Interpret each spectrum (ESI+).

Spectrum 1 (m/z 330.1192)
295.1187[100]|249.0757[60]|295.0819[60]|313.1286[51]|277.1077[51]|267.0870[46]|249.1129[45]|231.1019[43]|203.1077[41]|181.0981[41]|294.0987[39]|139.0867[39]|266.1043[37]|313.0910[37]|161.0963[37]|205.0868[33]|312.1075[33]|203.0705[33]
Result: Best ion formula, uncertain: C14H20NO8+. tR 2.6 min.
Peak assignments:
- 161.0963 C11H13O+ (C3H7NO7 lost)
- 203.0705 C12H11O3+ (C2H9NO5 lost)
- 203.1077 C13H15O2+ (CH5NO6 lost)
- 205.0868 C12H13O3+ (C2H7NO5 lost)
- 249.0757 C13H13O5+ (CH7NO3 lost)
- 266.1043 C13H16NO5+ (CH2O2 + H2O lost)
- 267.0870 C13H15O6+ (CH5NO2 lost)
- 294.0987 C14H16NO6+ (2 H2O lost)
- 295.0819 C14H15O7+ (H2O + NH3 lost)

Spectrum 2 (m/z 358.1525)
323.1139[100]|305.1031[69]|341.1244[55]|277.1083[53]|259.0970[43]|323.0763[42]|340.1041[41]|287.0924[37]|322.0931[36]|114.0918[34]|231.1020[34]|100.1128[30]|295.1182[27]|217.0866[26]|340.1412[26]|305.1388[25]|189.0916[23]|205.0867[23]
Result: By mass alone: 114.0918 C6H12NO+, 100.1128 C6H14N+. No confident formula. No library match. tR 2.6 min.

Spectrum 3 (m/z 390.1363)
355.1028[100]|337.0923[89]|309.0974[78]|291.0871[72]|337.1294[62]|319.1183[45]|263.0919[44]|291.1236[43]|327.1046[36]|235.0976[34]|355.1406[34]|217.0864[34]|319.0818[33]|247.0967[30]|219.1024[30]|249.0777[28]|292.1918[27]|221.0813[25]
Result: No confident formula. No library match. tR 2.7 min.

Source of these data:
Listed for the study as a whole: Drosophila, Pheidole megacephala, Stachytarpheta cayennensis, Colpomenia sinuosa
Instrument: Q Exactive
Method: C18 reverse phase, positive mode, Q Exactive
Material: seawater dissolved organic matter
Extract: methanol (100%)
Latitude and longitude as deposited: 21.64 N, 158.07 W
Study: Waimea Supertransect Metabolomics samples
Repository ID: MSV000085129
